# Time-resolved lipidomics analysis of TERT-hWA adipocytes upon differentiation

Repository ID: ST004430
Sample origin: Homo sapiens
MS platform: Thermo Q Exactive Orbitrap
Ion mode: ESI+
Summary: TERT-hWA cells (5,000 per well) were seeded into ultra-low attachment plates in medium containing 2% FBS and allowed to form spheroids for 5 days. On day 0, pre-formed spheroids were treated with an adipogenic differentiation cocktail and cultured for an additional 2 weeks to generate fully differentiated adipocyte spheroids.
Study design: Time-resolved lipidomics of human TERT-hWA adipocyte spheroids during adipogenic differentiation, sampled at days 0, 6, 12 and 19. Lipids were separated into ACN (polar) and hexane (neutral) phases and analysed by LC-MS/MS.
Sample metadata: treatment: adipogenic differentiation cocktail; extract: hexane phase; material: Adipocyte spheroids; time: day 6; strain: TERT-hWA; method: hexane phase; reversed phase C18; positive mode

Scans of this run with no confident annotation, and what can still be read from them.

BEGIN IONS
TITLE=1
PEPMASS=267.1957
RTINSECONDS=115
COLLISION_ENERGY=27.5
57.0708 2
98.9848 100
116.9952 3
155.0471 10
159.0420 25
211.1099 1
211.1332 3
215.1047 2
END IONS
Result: The ion is C16H27O3+. A better scan would help confirm this. Some main peaks are unassigned, so the spectrum may be mixed. The spectrum may be mixed.

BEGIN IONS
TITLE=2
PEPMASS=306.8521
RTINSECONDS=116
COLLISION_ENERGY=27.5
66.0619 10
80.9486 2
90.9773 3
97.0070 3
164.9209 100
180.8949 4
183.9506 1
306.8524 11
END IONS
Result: Likely inorganic or metal-containing ion. Estimated probability 0.80.

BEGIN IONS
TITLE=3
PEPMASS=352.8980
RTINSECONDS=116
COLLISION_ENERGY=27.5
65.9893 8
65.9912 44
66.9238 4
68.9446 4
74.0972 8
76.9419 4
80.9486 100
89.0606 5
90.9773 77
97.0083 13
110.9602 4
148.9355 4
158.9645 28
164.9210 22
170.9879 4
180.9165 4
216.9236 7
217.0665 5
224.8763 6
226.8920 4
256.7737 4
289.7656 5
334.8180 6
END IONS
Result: Likely inorganic or metal-containing ion. Estimated probability 0.80.

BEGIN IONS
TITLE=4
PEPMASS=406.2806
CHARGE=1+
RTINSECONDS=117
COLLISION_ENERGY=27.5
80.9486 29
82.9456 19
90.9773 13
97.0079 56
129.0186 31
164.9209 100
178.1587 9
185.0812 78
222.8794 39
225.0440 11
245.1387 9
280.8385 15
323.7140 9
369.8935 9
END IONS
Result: Ion formula probably C20H40NO7+. Some main peaks are unassigned, so the spectrum may be mixed.

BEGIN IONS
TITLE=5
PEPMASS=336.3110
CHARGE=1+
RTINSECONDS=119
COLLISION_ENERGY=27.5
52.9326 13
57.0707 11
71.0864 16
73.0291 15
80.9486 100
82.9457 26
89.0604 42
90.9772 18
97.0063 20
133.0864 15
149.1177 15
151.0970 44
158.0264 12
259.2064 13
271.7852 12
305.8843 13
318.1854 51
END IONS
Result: The ion is C18H42NO4+. The spectrum may be mixed.

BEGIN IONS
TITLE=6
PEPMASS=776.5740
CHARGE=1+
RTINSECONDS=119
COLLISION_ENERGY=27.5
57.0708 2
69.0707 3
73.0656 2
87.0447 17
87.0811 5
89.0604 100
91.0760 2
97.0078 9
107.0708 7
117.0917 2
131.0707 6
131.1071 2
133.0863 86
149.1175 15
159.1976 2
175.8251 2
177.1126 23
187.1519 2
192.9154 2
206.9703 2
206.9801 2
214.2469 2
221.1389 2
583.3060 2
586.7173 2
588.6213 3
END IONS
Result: Ion formula probably C38H82NO14+. Likely class: Organooxygen compounds. Estimated probability 0.50.
Candidates for C38H78O14 [M+NH4]+, with the chance of each: CCCCCCCCCCCCOCCOCCOCCOCCOCCOCCOCCOCCOCCOCCOCCOCCOCCO, p=42% | none of these, p=58%
Peaks: 177.1126 C8H17O4+ | 149.1175 C7H17O3+ | 133.0863 C6H13O3+ | 131.0707 C6H11O3+ | 107.0708 C4H11O3+ | 89.0604 C4H9O2+ | 87.0811 C5H11O+ | 87.0447 C4H7O2+

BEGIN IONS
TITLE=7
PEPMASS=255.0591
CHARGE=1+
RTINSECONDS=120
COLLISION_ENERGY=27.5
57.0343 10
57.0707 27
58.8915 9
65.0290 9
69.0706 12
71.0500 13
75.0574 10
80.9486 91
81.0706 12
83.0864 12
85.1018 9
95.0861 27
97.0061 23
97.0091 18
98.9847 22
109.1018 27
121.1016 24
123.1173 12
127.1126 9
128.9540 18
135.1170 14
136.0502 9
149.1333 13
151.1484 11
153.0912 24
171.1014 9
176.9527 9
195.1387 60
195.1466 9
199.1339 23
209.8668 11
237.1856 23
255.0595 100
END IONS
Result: No annotation. The spectrum may be mixed.

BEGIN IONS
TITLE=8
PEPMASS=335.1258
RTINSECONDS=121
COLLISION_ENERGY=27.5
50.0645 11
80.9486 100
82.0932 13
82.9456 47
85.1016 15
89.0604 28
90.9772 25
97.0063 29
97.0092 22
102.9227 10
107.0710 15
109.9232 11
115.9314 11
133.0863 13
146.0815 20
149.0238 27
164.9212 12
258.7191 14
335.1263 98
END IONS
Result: The ion is C19H20NaO4+. This ion alone may not settle the call. Some main peaks are unassigned, so the spectrum may be mixed.

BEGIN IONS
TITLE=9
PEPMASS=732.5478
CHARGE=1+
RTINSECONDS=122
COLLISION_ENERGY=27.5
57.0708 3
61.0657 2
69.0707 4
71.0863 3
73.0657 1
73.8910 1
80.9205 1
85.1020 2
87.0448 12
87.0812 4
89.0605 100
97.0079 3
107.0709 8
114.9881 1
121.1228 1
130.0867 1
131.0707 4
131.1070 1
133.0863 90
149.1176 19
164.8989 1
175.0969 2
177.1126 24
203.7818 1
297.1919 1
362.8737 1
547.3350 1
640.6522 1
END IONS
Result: Tentatively CCCCCCCCCCCCOCCOCCOCCOCCOCCOCCOCCOCCOCCOCCOCCOCCO or a related isomer (C36H74O13, [M+NH4]+). Likely class: Organooxygen compounds. Estimated probability 0.50.
Candidates for C36H74O13 [M+NH4]+, with the chance of each: CCCCCCCCCCCCOCCOCCOCCOCCOCCOCCOCCOCCOCCOCCOCCOCCO, p=50% | none of these, p=50%
Peaks: 177.1126 C8H17O4+ | 149.1176 C7H17O3+ | 133.0863 C6H13O3+ | 107.0709 C4H11O3+ | 89.0605 C4H9O2+ | 87.0812 C5H11O+ | 87.0448 C4H7O2+ | 69.0707 C5H9+

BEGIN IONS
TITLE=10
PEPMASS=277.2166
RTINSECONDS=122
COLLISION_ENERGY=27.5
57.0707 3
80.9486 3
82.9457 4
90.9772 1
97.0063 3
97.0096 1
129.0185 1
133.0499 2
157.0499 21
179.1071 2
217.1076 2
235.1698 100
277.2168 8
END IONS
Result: Neutral losses: C3H6 to 235.1698. Candidate ion formulas, none certain: C18H29O2+ 0.55.

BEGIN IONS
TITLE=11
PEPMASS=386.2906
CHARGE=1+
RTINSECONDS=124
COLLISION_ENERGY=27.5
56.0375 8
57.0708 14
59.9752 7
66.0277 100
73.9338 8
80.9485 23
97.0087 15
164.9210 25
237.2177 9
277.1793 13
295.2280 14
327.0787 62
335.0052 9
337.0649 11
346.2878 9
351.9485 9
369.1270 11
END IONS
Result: Ion formula probably C21H40NO5+. This ion alone may not settle the call. Some main peaks are unassigned, so the spectrum may be mixed.

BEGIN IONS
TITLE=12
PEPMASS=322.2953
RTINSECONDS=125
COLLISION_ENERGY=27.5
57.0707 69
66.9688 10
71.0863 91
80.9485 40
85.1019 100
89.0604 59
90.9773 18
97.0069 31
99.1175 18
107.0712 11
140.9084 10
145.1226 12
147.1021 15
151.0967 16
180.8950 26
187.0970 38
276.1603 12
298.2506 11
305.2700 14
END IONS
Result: Ion C17H40NO4+, likely [M+NH4]+ of C17H36O4; structure open. Likely class: Organooxygen compounds. Estimated probability 0.82. The spectrum may be mixed.
Candidates for C17H36O4 [M+NH4]+, with the chance of each: 2-[2-(2-undecoxyethoxy)ethoxy]ethanol, CCCCCCCCCCCOCCOCCOCCO, p=24% | 2-[2-[2-(4-methyldecoxy)ethoxy]ethoxy]ethanol, CCCCCCC(C)CCCOCCOCCOCCO, p=9% | 2-[2-[2-(8-methyldecoxy)ethoxy]ethoxy]ethanol, CCC(C)CCCCCCCOCCOCCOCCO, p=5% | 2-[2-[2-(3-methyldecoxy)ethoxy]ethoxy]ethanol, CCCCCCCC(C)CCOCCOCCOCCO, p=4% | none of these, p=58%
Peaks: 305.2700 C17H37O4+ (loss of NH3) | 151.0967 C6H15O4+ | 147.1021 C7H15O3+ | 145.1226 C8H17O2+ | 107.0712 C4H11O3+ | 99.1175 C7H15+ | 85.1019 C6H13+ | 71.0863 C5H11+ | 57.0707 C4H9+

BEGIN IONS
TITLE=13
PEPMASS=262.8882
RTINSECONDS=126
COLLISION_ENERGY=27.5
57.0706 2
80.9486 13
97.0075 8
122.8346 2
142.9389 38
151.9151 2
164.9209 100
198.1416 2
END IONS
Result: Likely inorganic or metal-containing ion. Estimated probability 0.80.

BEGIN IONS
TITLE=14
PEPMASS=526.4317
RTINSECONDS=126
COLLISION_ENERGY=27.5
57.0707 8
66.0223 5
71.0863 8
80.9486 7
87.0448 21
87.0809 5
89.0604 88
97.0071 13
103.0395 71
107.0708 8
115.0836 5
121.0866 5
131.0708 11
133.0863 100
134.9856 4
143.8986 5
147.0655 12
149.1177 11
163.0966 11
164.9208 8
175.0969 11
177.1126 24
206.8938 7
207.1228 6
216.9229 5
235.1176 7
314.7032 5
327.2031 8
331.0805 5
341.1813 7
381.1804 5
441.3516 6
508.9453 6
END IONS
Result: Tentatively CCCCCCCCCCCCCOCCOCCOCCOCCOCCOCCOCCO or a related isomer (C27H56O8, [M+NH4]+). Likely class: Organooxygen compounds. Estimated probability 0.52. The spectrum may be mixed.
Candidates for C27H56O8 [M+NH4]+, with the chance of each: CCCCCCCCCCCCCOCCOCCOCCOCCOCCOCCOCCO, p=52% | none of these, p=48%
Peaks: 327.2031 C14H31O8+ | 235.1176 C10H19O6+ | 207.1228 C9H19O5+ | 175.0969 C8H15O4+ | 163.0966 C7H15O4+ | 149.1177 C7H17O3+ | 147.0655 C6H11O4+ | 131.0708 C6H11O3+ | 121.0866 C5H13O3+ | 107.0708 C4H11O3+ | 103.0395 C4H7O3+ | 87.0809 C5H11O+ | 87.0448 C4H7O2+ | 71.0863 C5H11+ | 57.0707 C4H9+

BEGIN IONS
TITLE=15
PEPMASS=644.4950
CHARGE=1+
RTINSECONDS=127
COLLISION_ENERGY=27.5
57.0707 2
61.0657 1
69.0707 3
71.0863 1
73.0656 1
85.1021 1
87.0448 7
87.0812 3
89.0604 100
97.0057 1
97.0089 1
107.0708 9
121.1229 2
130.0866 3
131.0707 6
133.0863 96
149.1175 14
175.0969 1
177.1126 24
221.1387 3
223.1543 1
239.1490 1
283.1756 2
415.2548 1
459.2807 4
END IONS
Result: Ion C32H70NO11+, likely [M+NH4]+ of C32H66O11; structure open. Likely class: Organooxygen compounds. Estimated probability 0.88.
Candidates for C32H66O11 [M+NH4]+, with the chance of each: CCCCCCCCCCCCOCCOCCOCCOCCOCCOCCOCCOCCOCCOCCO, p=37% | CC(C)CC(C)CC(CC(C)C)OCCOCCOCCOCCOCCOCCOCCOCCOCCOCCO, p=6% | CCCCCCCCCCC(C)OCCOCCOCCOCCOCCOCCOCCOCCOCCOCCO (in silico), p=4% | none of these, p=53%
Peaks: 459.2807 C20H43O11+ | 177.1126 C8H17O4+ | 149.1175 C7H17O3+ | 133.0863 C6H13O3+ | 131.0707 C6H11O3+ | 107.0708 C4H11O3+ | 89.0604 C4H9O2+ | 87.0448 C4H7O2+

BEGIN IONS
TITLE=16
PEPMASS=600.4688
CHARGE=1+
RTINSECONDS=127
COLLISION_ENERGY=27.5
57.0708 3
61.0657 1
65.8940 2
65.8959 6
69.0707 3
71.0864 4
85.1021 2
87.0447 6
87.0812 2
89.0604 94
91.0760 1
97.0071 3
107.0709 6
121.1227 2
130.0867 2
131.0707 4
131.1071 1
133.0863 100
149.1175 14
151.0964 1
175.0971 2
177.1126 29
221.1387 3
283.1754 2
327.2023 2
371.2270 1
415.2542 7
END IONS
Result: Likely Polidocanol, CCCCCCCCCCCCOCCOCCOCCOCCOCCOCCOCCOCCOCCO or a close isomer (C30H62O10, [M+NH4]+). Likely class: Organooxygen compounds. Estimated probability 0.85.
Candidates for C30H62O10 [M+NH4]+, with the chance of each: Polidocanol, CCCCCCCCCCCCOCCOCCOCCOCCOCCOCCOCCOCCOCCO, p=85% | none of these, p=15%
Peaks: 415.2542 C18H39O10+ | 177.1126 C8H17O4+ | 149.1175 C7H17O3+ | 133.0863 C6H13O3+ | 107.0709 C4H11O3+ | 89.0604 C4H9O2+ | 87.0447 C4H7O2+
